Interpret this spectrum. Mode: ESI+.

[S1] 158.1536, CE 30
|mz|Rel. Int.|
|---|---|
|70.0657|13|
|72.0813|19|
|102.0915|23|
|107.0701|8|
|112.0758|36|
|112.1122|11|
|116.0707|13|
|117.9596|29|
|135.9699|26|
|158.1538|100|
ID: C9H20NO+; most likely C9H19NO as [M+H]+. No structure assigned. The spectrum may be mixed. Eluted at 780 s.

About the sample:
Organism or sample type: Mus musculus
Mass spectrometer: Thermo Q Exactive Orbitrap
Sample: time: day 21 after surgery; material: kidney; method: positive mode; treatment: sham surgery; strain: C57BL/6
Data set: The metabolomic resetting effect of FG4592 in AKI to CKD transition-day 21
